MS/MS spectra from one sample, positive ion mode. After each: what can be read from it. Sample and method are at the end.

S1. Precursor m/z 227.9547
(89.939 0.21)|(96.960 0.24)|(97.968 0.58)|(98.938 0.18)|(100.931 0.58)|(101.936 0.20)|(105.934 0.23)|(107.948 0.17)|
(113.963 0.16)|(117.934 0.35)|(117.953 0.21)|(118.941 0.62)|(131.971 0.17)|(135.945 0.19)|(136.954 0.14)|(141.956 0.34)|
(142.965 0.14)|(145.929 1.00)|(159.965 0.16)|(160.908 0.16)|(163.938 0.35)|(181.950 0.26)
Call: Precursor loses CH2O2 to 181.950, CH2O2 + H2O to 163.938. Retention 16.9 min.

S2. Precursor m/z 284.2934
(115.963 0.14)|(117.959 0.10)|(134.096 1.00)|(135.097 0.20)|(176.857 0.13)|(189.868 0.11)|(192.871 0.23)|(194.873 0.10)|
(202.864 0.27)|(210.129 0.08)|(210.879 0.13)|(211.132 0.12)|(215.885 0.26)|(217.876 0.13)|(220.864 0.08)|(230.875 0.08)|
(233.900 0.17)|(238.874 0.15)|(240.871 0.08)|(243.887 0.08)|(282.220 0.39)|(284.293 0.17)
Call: Tentative composition C18H38NO+. Much of the strong signal is not assigned to this ion. Retention 11.5 min.

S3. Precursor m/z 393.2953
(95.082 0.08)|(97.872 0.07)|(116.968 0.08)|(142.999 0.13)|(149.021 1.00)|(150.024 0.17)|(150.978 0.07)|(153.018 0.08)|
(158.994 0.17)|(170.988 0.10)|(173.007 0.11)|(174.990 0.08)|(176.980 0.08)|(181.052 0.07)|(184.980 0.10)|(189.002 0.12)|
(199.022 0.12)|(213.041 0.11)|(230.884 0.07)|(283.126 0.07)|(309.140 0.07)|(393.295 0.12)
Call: Tentative composition C22H42NaO4+. This scan alone may not settle the call. Retention 12.8 min.

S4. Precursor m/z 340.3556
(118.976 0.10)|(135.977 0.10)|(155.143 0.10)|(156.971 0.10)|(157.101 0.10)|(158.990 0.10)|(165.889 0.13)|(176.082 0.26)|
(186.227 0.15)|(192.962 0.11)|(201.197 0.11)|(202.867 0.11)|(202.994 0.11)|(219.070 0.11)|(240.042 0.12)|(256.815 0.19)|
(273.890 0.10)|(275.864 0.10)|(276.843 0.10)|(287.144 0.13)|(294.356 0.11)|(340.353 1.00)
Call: Tentative composition C22H46NO+. This scan alone may not settle the call. Much of the strong signal is not assigned to this ion. Retention 8.6 min.

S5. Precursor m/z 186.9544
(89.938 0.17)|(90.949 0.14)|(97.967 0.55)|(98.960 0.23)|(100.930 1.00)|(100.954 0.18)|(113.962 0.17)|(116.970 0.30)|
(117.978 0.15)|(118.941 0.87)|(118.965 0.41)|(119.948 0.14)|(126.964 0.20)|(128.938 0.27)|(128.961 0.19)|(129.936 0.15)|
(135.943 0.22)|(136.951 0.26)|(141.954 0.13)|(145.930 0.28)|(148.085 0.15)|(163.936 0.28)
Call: Reads as inorganic or metal-containing ion. This scan alone may not settle the call. Confidence 0.78. Retention 16.7 min.

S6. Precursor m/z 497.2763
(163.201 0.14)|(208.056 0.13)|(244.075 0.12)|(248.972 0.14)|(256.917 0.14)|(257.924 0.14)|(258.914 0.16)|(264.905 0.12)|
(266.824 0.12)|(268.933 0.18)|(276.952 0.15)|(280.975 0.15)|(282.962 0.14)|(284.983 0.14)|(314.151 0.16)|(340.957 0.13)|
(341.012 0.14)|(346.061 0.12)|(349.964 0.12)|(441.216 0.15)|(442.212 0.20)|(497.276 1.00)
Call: Tentative composition C28H43NaO4P+. Another ion of the same compound would help confirm this. Much of the strong signal is not assigned to this ion. Retention 11.4 min.

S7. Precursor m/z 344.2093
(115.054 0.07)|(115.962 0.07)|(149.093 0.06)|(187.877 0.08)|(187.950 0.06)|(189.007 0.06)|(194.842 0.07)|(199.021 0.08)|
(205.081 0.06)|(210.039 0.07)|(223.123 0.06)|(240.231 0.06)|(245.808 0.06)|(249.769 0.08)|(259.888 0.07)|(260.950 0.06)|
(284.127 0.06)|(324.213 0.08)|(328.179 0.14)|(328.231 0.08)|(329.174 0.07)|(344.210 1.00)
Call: Tentative composition C23H26N3+. This scan alone may not settle the call. Retention 6.9 min.

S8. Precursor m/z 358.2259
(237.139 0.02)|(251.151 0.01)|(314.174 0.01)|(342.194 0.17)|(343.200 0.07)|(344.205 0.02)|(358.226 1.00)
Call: Tentative composition C24H28N3+. This scan alone may not settle the call. Confidence 0.80. Retention 7.4 min.
Peak formulas, by exact mass: 237.139: C16H17N2+ loss of C8H11N; 342.194: C23H24N3+ loss of CH4; 358.226: precursor
Candidates for C24H28N3 [M]+, with the chance of each: CNc1ccc(C(=C2C=CC(=[N+](C)C)C=C2)c2ccc(N(C)C)cc2)cc1, p=30%; none of these, p=70%

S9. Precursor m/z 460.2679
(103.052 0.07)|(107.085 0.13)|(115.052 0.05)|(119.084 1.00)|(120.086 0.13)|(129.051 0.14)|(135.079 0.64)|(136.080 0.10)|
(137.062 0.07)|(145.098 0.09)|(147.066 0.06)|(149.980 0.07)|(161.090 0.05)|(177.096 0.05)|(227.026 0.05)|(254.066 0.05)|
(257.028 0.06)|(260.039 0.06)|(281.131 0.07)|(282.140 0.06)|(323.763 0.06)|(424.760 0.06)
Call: Composition C26H38NO6+; not identified further. This scan alone may not settle the call. Confidence 0.97. Retention 7.8 min.
Peak formulas, by exact mass: 107.085: C8H11+; 119.084: C9H11+; 135.079: C9H11O+; 147.066: C6H11O4+; 254.066: C11H12NO6+

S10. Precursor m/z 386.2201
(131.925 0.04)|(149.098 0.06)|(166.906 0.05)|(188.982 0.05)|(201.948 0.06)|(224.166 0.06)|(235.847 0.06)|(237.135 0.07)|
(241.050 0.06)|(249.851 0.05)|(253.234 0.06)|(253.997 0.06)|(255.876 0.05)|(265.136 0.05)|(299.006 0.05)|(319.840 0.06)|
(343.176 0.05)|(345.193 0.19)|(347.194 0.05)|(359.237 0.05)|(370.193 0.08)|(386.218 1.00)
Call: Precursor loses C6H10O5 to 224.166. Retention 6.1 min.

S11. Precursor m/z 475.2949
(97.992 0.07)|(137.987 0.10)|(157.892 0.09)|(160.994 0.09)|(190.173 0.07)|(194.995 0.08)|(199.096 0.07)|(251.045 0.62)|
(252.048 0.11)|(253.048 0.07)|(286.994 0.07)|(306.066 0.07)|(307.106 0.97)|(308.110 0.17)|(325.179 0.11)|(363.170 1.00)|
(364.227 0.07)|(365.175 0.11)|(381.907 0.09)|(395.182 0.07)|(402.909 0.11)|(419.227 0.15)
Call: Tentatively bis(2,4-ditert-butylphenyl) hydrogen phosphate, CC(C)(C)c1ccc(OP(=O)(O)Oc2ccc(C(C)(C)C)cc2C(C)(C)C)c(C(C)(C)C)c1 (C28H43O4P, [M+H]+). This scan alone may not settle the call. Confidence 0.65. Retention 11.4 min.
Peak formulas, by exact mass: 251.045: C12H12O4P+; 307.106: C16H20O4P+ loss of C12H24; 363.170: C20H28O4P+ loss of C8H16
Candidates for C28H43O4P [M+H]+, with the chance of each: bis(2,4-ditert-butylphenyl) hydrogen phosphate, CC(C)(C)c1ccc(OP(=O)(O)Oc2ccc(C(C)(C)C)cc2C(C)(C)C)c(C(C)(C)C)c1, p=65%; none of these, p=35%

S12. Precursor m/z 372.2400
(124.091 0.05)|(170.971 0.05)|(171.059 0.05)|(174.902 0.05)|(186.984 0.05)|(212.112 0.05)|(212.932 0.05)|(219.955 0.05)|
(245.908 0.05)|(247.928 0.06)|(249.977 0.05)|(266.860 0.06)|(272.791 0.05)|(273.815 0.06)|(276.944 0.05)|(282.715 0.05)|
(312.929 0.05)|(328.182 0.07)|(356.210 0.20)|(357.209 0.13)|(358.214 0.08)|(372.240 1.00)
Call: Tentative composition C25H30N3+. This scan alone may not settle the call. Retention 8.1 min.

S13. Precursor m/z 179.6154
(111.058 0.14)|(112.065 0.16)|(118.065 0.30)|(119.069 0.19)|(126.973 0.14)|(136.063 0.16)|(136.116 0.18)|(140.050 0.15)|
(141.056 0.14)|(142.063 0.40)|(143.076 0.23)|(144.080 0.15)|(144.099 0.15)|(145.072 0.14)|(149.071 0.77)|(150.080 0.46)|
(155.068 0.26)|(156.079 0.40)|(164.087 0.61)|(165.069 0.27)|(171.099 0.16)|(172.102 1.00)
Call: No confident match or formula. Retention 7.5 min.

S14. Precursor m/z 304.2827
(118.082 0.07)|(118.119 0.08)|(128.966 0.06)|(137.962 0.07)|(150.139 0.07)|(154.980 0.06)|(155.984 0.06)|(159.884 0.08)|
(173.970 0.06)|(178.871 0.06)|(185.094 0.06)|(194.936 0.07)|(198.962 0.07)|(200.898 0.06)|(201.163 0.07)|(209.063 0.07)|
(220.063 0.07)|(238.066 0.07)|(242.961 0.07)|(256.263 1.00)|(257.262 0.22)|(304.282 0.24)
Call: Tentative composition C17H38NO3+. This scan alone may not settle the call. Confidence 0.78. Retention 7.6 min.
Peak formulas, by exact mass: 256.263: C16H34NO+ loss of CH4O2; 304.282: precursor

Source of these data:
Organism: Homo sapiens
Mass spectrometer: maXis
Sample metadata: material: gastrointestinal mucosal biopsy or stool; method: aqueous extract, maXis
Project: Human dataset
Accession: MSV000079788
